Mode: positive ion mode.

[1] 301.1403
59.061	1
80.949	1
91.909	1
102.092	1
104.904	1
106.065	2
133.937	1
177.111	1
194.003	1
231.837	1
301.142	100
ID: Tentative composition C16H22NaO4+. A better scan would help confirm this. Observed at 17.0 min.

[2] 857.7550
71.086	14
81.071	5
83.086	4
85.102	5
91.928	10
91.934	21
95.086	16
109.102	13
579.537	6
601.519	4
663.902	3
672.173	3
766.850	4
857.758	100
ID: Ion formula C53H102NaO6+; adduct and structure open. A better scan would help confirm this. Confidence 0.97. Observed at 17.1 min.
Fragment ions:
m/z 857.758 C53H102NaO6+ precursor
m/z 601.519 C37H70NaO4+
m/z 109.102 C8H13+
m/z 95.086 C7H11+
m/z 85.102 C6H13+
m/z 83.086 C6H11+
m/z 81.071 C6H9+
m/z 71.086 C5H11+

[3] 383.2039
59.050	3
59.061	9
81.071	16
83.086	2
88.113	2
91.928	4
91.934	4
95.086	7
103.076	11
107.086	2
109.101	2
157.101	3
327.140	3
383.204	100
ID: Tentative composition C18H32NaO7+. A better scan would help confirm this. Confidence 0.87. Observed at 17.1 min.
Fragment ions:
m/z 383.204 C18H32NaO7+ precursor
m/z 327.140 C14H24NaO7+ (C4H8 lost)
m/z 157.101 C12H13+
m/z 109.101 C8H13+
m/z 107.086 C8H11+
m/z 103.076 C5H11O2+
m/z 95.086 C7H11+
m/z 83.086 C6H11+
m/z 81.071 C6H9+
m/z 59.050 C3H7O+
Structure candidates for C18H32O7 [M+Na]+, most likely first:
0.29 Tributyl citrate, CCCCOC(=O)CC(O)(CC(=O)OCCCC)C(=O)OCCCC
0.03 tris(2-methylpropyl) 2-hydroxypropane-1,2,3-tricarboxylate, CC(C)COC(=O)CC(O)(CC(=O)OCC(C)C)C(=O)OCC(C)C
0.68 none of these

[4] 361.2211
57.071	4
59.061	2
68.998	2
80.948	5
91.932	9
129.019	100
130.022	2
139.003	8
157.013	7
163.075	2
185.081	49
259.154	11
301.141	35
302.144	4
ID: [M+H]+ of C18H32O7, probably Tributyl citrate, CCCCOC(=O)CC(O)(CC(=O)OCCCC)C(=O)OCCCC. Class: Carboxylic acids and derivatives. Confidence 0.85. Observed at 17.2 min.
Fragment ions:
m/z 259.154 C13H23O5+ (C5H10O2 lost)
m/z 185.081 C9H13O4+ (C9H20O3 lost)
m/z 157.013 C6H5O5+
m/z 129.019 C5H5O4+
Structure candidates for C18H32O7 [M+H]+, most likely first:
0.85 Tributyl citrate, CCCCOC(=O)CC(O)(CC(=O)OCCCC)C(=O)OCCCC
0.04 tris(2-methylpropyl) 2-hydroxypropane-1,2,3-tricarboxylate, CC(C)COC(=O)CC(O)(CC(=O)OCC(C)C)C(=O)OCC(C)C
0.11 none of these

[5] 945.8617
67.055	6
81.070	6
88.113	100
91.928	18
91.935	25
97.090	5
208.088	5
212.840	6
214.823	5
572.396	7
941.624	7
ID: Tentative composition C60H114NO6+. What was isolated is the M+1 isotope of that ion. Confidence 0.81. Observed at 17.2 min.

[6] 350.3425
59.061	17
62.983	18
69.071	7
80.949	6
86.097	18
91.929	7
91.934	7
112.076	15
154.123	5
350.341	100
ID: Ion C23H44NO+, likely [M+H]+ of C23H43NO; structure open. Observed at 17.2 min.

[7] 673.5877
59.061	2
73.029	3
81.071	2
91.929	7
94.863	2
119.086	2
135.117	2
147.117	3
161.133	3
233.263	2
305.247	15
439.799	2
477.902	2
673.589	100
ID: Ion C45H78NaO2+, likely [M+Na]+ of C45H78O2; structure open. A better scan would help confirm this. Confidence 0.78. Observed at 17.3 min.
Fragment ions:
m/z 673.589 C45H78NaO2+ precursor
m/z 161.133 C12H17+
m/z 147.117 C11H15+
m/z 135.117 C10H15+
m/z 119.086 C9H11+
m/z 81.071 C6H9+
m/z 73.029 C3H5O2+

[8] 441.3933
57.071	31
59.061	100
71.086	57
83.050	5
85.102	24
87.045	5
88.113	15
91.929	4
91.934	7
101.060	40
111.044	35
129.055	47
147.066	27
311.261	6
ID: Ion C27H53O4+, likely [M+H]+ of C27H52O4; structure open. Confidence 0.90. Observed at 17.3 min.
Fragment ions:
m/z 311.261 C19H35O3+ (C8H18O lost)
m/z 147.066 C6H11O4+
m/z 129.055 C6H9O3+
m/z 111.044 C6H7O2+
m/z 101.060 C5H9O2+
m/z 87.045 C4H7O2+
m/z 85.102 C6H13+
m/z 83.050 C5H7O+
m/z 71.086 C5H11+
m/z 57.071 C4H9+
Structure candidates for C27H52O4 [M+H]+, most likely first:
0.14 CCCCCCCCCCCCCOC(=O)CCCCC(=O)OCCCCCCCC (in silico)
0.86 none of these

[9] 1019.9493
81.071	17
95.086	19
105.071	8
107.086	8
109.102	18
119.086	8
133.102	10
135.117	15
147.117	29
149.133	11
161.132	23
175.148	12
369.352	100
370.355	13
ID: Tentatively CC(C)CCCC(C)C1CCC2C3CC=C4CC(CCCCCCCCC=CCCCCCCCC(=O)OC5CCC6(C)C(=CCC7C6CCC6(C)C(C(C)CCCC(C)C)CCC76)C5)CCC4(C)C3CCC12C or a related isomer (C72H122O2, [M+H]+). A better scan would help confirm this. Confidence 0.57. Observed at 17.3 min.
Fragment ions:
m/z 369.352 C27H45+
m/z 175.148 C13H19+
m/z 161.132 C12H17+
m/z 149.133 C11H17+
m/z 147.117 C11H15+
m/z 135.117 C10H15+
m/z 133.102 C10H13+
m/z 119.086 C9H11+
m/z 109.102 C8H13+
m/z 107.086 C8H11+
m/z 105.071 C8H9+
m/z 95.086 C7H11+
m/z 81.071 C6H9+
Structure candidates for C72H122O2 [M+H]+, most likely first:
0.57 CC(C)CCCC(C)C1CCC2C3CC=C4CC(CCCCCCCCC=CCCCCCCCC(=O)OC5CCC6(C)C(=CCC7C6CCC6(C)C(C(C)CCCC(C)C)CCC76)C5)CCC4(C)C3CCC12C
0.43 none of these

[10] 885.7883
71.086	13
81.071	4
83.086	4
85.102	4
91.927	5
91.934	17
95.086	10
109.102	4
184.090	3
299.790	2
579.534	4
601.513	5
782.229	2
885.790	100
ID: Tentative composition C57H105O6+. A better scan would help confirm this. Confidence 0.70. Observed at 17.3 min.
Fragment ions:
m/z 885.790 C57H105O6+ precursor
m/z 579.534 C37H71O4+
m/z 109.102 C8H13+
m/z 95.086 C7H11+
m/z 85.102 C6H13+
m/z 83.086 C6H11+
m/z 81.071 C6H9+
m/z 71.086 C5H11+
Structure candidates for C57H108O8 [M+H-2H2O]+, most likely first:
0.18 CCCCCCCCCCCCCCCCCC(=O)OCC(COC(=O)CCCCCCCOC(=O)CCCCCCCCC)OC(=O)CCCCCCCCCCCCCCCCC
0.82 none of these

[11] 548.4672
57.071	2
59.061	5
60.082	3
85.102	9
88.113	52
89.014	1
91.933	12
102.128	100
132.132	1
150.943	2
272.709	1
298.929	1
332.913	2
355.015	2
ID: By mass alone: 102.128 C6H16N+, 88.113 C5H14N+, 85.102 C6H13+, 59.061 C2H7N2+. Observed at 17.4 min.

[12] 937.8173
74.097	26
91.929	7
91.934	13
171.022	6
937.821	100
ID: Ion formula C59H110NaO6+; adduct and structure open. Another ion of the same compound would help confirm this. Observed at 17.4 min.

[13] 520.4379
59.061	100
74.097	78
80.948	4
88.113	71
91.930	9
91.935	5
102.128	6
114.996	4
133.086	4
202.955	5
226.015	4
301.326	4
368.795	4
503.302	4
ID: By mass alone: 102.128 C6H16N+, 88.113 C5H14N+, 74.097 C4H12N+, 59.061 C2H7N2+. Observed at 17.4 min.

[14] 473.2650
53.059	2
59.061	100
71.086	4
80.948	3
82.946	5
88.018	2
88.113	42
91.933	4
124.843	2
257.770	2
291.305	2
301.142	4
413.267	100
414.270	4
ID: Formula candidates: C26H37N2O6+ (score 0.31, explains 70%). By mass alone: 88.113 C5H14N+, 59.061 C2H7N2+. Observed at 17.4 min.

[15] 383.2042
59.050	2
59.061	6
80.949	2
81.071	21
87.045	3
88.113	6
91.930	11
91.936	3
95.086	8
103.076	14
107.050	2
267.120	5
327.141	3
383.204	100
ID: Tentative composition C18H32NaO7+. A better scan would help confirm this. Confidence 0.87. Observed at 17.4 min.
Fragment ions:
m/z 383.204 C18H32NaO7+ precursor
m/z 327.141 C14H24NaO7+ (C4H8 lost)
m/z 267.120 C12H20NaO5+ (C6H12O2 lost)
m/z 107.050 C7H7O+
m/z 103.076 C5H11O2+
m/z 95.086 C7H11+
m/z 87.045 C4H7O2+
m/z 81.071 C6H9+
m/z 59.050 C3H7O+
Structure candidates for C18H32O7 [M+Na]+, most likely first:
0.29 Tributyl citrate, CCCCOC(=O)CC(O)(CC(=O)OCCCC)C(=O)OCCCC
0.03 tris(2-methylpropyl) 2-hydroxypropane-1,2,3-tricarboxylate, CC(C)COC(=O)CC(O)(CC(=O)OCC(C)C)C(=O)OCC(C)C
0.68 none of these

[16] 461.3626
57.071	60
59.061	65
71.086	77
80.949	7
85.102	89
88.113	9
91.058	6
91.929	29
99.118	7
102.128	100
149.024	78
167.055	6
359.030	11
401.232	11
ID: Ion C29H49O4+, likely [M+H]+ of C29H48O4; structure open. Confidence 0.87. Observed at 17.4 min.
Fragment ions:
m/z 149.024 C8H5O3+
m/z 99.118 C7H15+
m/z 85.102 C6H13+
m/z 71.086 C5H11+
m/z 57.071 C4H9+

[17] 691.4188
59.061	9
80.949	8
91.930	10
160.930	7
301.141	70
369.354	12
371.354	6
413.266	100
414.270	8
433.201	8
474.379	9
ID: Ion C40H60NaO8+, likely [M+Na]+ of C40H60O8; structure open. Confidence 0.78. Observed at 17.5 min.
Fragment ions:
m/z 433.201 C25H30NaO5+
m/z 371.354 C23H47O3+
m/z 369.354 C27H45+
m/z 301.141 C16H22NaO4+
Structure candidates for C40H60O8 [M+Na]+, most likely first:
0.16 CCC(C)C(=O)c1c(O)c(CC=C(C)C)c(O)c(C(CCCCC(C)C)c2c(O)c(CC=C(C)C)c(O)c(C(O)C(C)CC)c2O)c1O (in silico)
0.84 none of these

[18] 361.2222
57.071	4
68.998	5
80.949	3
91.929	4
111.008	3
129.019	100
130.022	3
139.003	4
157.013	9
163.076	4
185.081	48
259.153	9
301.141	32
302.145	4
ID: [M+H]+ of C18H32O7, probably Tributyl citrate, CCCCOC(=O)CC(O)(CC(=O)OCCCC)C(=O)OCCCC. Confidence 0.85. Observed at 17.6 min.
Fragment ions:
m/z 259.153 C13H23O5+ (C5H10O2 lost)
m/z 185.081 C9H13O4+ (C9H20O3 lost)
m/z 163.076 C10H11O2+ (C8H22O5 lost)
m/z 157.013 C6H5O5+
m/z 129.019 C5H5O4+
m/z 68.998 C3HO2+
Structure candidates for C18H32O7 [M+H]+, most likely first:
0.85 Tributyl citrate, CCCCOC(=O)CC(O)(CC(=O)OCCCC)C(=O)OCCCC
0.04 tris(2-methylpropyl) 2-hydroxypropane-1,2,3-tricarboxylate, CC(C)COC(=O)CC(O)(CC(=O)OCC(C)C)C(=O)OCC(C)C
0.11 none of these

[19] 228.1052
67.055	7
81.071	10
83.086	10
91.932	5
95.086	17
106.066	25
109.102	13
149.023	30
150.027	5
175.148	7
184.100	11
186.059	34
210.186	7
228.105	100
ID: Tentative composition C11H18NO2S+. The call may need more than this one scan. Confidence 0.76. Observed at 17.6 min.
Fragment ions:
m/z 228.105 C11H18NO2S+ precursor
m/z 186.059 C8H12NO2S+ (C3H6 lost)
m/z 109.102 C8H13+ (C3H5NO2S lost)
m/z 106.066 C7H8N+ (C4H10O2S lost)
m/z 95.086 C7H11+ (C4H7NO2S lost)
m/z 83.086 C6H11+ (C5H7NO2S lost)
m/z 81.071 C6H9+ (C5H9NO2S lost)
m/z 67.055 C5H7+ (C6H11NO2S lost)

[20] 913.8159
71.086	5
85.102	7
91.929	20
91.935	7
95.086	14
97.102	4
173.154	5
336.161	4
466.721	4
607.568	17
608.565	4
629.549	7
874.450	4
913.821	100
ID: Ion formula C57H110NaO6+; adduct and structure open. Another ion of the same compound would help confirm this. Confidence 0.98. Observed at 17.6 min.
Fragment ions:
m/z 913.821 C57H110NaO6+ precursor
m/z 629.549 C39H74NaO4+
m/z 173.154 C10H21O2+
m/z 97.102 C7H13+
m/z 95.086 C7H11+
m/z 85.102 C6H13+
m/z 71.086 C5H11+

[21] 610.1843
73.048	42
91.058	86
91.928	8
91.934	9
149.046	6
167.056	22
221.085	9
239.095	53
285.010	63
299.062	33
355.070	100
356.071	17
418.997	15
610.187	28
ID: Reads as siloxane background ion. Confidence 0.95. Observed at 17.7 min.

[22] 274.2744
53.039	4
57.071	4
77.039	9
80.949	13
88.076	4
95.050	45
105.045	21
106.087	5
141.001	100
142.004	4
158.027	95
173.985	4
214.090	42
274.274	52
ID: Ion formula C16H36NO2+; adduct and structure open. Much of the strong signal is not assigned to this ion. Observed at 17.8 min.

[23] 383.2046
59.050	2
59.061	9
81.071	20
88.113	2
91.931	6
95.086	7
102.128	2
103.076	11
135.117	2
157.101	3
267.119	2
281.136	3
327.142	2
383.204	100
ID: [M+Na]+ of C18H32O7, probably Tributyl citrate, CCCCOC(=O)CC(O)(CC(=O)OCCCC)C(=O)OCCCC. Confidence 0.77. Observed at 17.8 min.
Fragment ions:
m/z 383.204 C18H32NaO7+ precursor
m/z 327.142 C14H24NaO7+ (C4H8 lost)
m/z 281.136 C13H22NaO5+ (C5H10O2 lost)
m/z 267.119 C12H20NaO5+ (C6H12O2 lost)
m/z 157.101 C12H13+
m/z 135.117 C10H15+
m/z 103.076 C5H11O2+ from *C(=O)OCCCC
m/z 95.086 C7H11+
m/z 81.071 C6H9+
m/z 59.050 C3H7O+
Structure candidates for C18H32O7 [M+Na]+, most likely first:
0.77 Tributyl citrate, CCCCOC(=O)CC(O)(CC(=O)OCCCC)C(=O)OCCCC
0.23 none of these

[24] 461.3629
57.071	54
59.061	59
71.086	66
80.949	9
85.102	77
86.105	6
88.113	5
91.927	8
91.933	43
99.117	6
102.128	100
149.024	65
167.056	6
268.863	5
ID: Ion C29H49O4+, likely [M+H]+ of C29H48O4; structure open. Confidence 0.86. Observed at 17.8 min.
Fragment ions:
m/z 149.024 C8H5O3+
m/z 99.117 C7H15+
m/z 85.102 C6H13+
m/z 71.086 C5H11+
m/z 57.071 C4H9+

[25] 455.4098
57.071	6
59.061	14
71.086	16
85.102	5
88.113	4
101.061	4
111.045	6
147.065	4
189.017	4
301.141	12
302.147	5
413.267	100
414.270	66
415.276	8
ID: Tentative composition C28H55O4+. Much of the strong signal is not assigned to this ion. Observed at 17.8 min.

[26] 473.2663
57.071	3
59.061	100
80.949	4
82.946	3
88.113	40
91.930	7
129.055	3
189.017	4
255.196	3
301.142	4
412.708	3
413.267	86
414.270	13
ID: Formula candidates: C23H41N2O6S+ (score 0.12, explains 83%). By mass alone: 88.113 C5H14N+, 59.061 C2H7N2+. Observed at 17.9 min.

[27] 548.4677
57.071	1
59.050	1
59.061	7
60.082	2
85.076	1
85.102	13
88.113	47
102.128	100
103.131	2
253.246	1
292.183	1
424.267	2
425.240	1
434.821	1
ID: By mass alone: 102.128 C6H16N+, 88.113 C5H14N+, 85.102 C6H13+, 59.061 C2H7N2+. Observed at 17.9 min.

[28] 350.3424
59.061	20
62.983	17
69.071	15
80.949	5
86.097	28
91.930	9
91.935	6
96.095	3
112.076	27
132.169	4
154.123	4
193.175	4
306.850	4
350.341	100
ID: Ion C23H44NO+, likely [M+H]+ of C23H43NO; structure open. Class: Piperidines. Confidence 0.86. Observed at 17.9 min.
Fragment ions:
m/z 350.341 C23H44NO+ precursor
m/z 154.123 C9H16NO+ (C14H28 lost)
m/z 112.076 C6H10NO+
m/z 86.097 C5H12N+
m/z 69.071 C5H9+

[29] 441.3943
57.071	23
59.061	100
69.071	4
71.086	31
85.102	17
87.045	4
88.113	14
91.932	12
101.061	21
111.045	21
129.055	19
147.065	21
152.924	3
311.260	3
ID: Ion C27H53O4+, likely [M+H]+ of C27H52O4; structure open. Confidence 0.90. Observed at 17.9 min.
Fragment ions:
m/z 147.065 C6H11O4+
m/z 129.055 C6H9O3+
m/z 111.045 C6H7O2+
m/z 101.061 C5H9O2+
m/z 85.102 C6H13+
m/z 71.086 C5H11+
m/z 57.071 C4H9+
Structure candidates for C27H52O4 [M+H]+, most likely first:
0.14 CCCCCCCCCCCCCOC(=O)CCCCC(=O)OCCCCCCCC (in silico)
0.86 none of these

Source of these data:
Organism: Homo sapiens
Instrument: Q-Exactive
Preparation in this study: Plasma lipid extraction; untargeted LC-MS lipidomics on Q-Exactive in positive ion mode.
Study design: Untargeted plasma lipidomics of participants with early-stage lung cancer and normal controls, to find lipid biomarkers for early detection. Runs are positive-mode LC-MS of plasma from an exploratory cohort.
Clinical group: early-stage lung cancer
Method: positive mode LC-MS, Q-Exactive
Material: plasma
Data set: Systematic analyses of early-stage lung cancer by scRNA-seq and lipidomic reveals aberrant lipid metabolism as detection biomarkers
